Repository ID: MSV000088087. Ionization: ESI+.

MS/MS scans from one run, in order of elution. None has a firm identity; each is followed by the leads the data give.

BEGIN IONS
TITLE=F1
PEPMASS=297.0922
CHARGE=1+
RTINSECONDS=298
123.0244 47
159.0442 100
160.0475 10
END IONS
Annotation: Tentative formulas, best first: C16H18NaO2S+ 0.11.

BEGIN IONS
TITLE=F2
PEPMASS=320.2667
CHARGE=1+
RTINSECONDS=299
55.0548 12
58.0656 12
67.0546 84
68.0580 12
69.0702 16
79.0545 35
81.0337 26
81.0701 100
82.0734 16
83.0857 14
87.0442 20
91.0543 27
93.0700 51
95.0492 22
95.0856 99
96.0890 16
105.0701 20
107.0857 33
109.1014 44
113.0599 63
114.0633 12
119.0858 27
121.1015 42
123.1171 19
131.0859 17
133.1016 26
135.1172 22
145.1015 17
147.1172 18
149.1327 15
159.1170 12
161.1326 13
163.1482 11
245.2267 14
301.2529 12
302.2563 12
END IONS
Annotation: Composition C21H35O2+; not identified further. What was isolated is the M+1 isotope of that ion.

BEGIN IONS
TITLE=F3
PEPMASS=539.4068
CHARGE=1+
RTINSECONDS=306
55.0548 6 C4H7+
63.9823 7
72.0811 31 C4H10N+
81.0701 14 C6H9+
83.0494 7 C5H7O+
83.0858 8 C6H11+
86.0966 23 C5H12N+
93.0701 9 C7H9+
95.0492 6 C6H7O+
95.0856 14 C7H11+
114.0916 100 C6H12NO+
115.0952 8
120.0658 13 C4H10NO3+
121.1014 8 C9H13+
128.1074 25 C7H14NO+
131.0859 8 C10H11+
135.1172 9 C10H15+
141.8867 7
160.0620 9
162.0761 11 C6H12NO4+
162.1128 6 C7H16NO3+
165.0911 10 C10H13O2+
173.1334 8 C13H17+
177.0549 8 C10H9O3+
179.0708 7 C10H11O3+
200.9528 7
202.1091 13
219.1339 37 C9H19N2O4+
220.1194 24
231.7649 7
261.1445 77 C11H21N2O5+
262.1476 10
274.0290 7
325.2495 7 C18H33N2O3+
432.9214 8
497.0455 7
END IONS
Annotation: Best ion formula, uncertain: C30H55N2O6+. This scan alone may not settle the call.

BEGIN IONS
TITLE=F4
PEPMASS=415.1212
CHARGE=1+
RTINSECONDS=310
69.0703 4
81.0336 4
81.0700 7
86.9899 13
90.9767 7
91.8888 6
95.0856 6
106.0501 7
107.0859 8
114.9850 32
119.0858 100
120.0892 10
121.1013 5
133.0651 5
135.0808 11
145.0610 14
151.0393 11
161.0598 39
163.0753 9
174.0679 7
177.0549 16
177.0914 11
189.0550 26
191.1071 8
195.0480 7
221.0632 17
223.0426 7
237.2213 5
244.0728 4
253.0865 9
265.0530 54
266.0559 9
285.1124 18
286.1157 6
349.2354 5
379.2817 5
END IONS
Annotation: By mass alone: 145.0610 C5H9N2O3+, 135.0808 C9H11O+, 119.0858 C9H11+, 107.0859 C8H11+, 106.0501 C3H8NO3+, 95.0856 C7H11+, 81.0700 C6H9+.

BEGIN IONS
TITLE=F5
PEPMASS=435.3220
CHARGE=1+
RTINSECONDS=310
57.0703 4 C4H9+
67.0547 4 C5H7+
69.0703 11 C5H9+
81.0701 9 C6H9+
85.0283 5 C4H5O2+
90.9766 5
93.0700 4 C7H9+
97.0649 7 C6H9O+
109.1013 5 C8H13+
113.0600 6 C6H9O2+
119.0856 7 C9H11+
141.0662 43 C6H9N2O2+
142.0698 5
149.0968 6 C10H13O+
151.0211 4
159.1170 5 C12H15+
160.0969 6 C7H14NO3+
165.0912 17 C10H13O2+
175.1487 6 C13H19+
200.1567 4
220.9342 7
305.2474 5 C20H33O2+
333.2412 5
375.2505 6
435.3217 100 C25H43N2O4+ precursor
END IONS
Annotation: Best ion formula, uncertain: C25H43N2O4+.

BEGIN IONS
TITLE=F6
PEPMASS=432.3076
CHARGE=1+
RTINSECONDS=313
59.0497 9 C3H7O+
67.0546 16 C5H7+
69.0338 12 C4H5O+
81.0338 7 C5H5O+
83.0858 8 C6H11+
85.0286 9 C4H5O2+
90.9364 7
90.9767 17
93.0698 7 C7H9+
95.0856 10 C7H11+
97.0648 9 C6H9O+
98.9842 12
99.0441 10 C5H7O2+
107.0857 16 C8H11+
109.0649 8 C7H9O+
109.1014 11 C8H13+
112.0371 82 C3H7NNaO2+
119.0858 100 C9H11+
121.0649 14 C8H9O+
133.0650 8 C9H9O+
133.1015 12 C10H13+
135.0807 37 C9H11O+
139.0504 11
154.0477 77 C5H9NNaO3+
157.1012 8 C12H13+
165.0911 7 C10H13O2+
174.0638 7
175.1122 8 C12H15O+
199.1474 7 C15H19+
275.1522 7
288.9582 7
321.2793 10 C21H37O2+
343.2607 33 C21H36NaO2+
373.2340 8
391.1145 9
432.3090 41 C24H43NNaO4+ precursor
END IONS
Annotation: Best ion formula, uncertain: C24H43NNaO4+. This ion alone may not settle the call.

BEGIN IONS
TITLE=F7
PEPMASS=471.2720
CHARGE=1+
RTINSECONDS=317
57.0340 5 C3H5O+
57.0704 8 C4H9+
64.9778 9
67.0546 6 C5H7+
69.0701 7 C5H9+
71.0858 8 C5H11+
81.0701 15 C6H9+
85.1013 8 C6H13+
89.0597 8 C4H9O2+
95.0855 14 C7H11+
98.9845 5 H4O4P+
109.1014 14 C8H13+
133.0864 5 C6H13O3+
153.0411 4
155.0107 14 C3H8O5P+
190.0719 4
200.9528 10
299.2580 100 C18H35O3+
300.2618 24
330.7164 4
END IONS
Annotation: Likely the lipid LPG 15:0 (C21H43O9P, [M+H]+).

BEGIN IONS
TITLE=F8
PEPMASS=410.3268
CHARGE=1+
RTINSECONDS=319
55.0548 4 C4H7+
58.0656 9 C3H8N+
67.0546 8 C5H7+
69.0702 8 C5H9+
81.0338 5 C5H5O+
81.0700 10 C6H9+
83.0857 6 C6H11+
86.0602 43 C4H8NO+
93.0700 4 C7H9+
95.0855 8 C7H11+
98.9754 19
104.0707 6 C4H10NO2+
107.0858 4 C8H11+
116.9862 12
121.1016 6 C9H13+
123.1171 6 C9H15+
132.0659 100 C5H10NO3+
133.0693 5
135.1171 4 C10H15+
149.0964 87 C10H13O+
150.0996 5
158.9966 6
175.1121 23 C12H15O+
177.0549 20 C10H9O3+
189.1278 91 C13H17O+
190.1315 5
203.1435 10 C14H19O+
217.1953 7 C16H25+
307.1584 9
END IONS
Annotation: C24H44NO4+; most likely C24H43NO4 as [M+H]+. No structure assigned. Class: Carboxylic acids and derivatives.
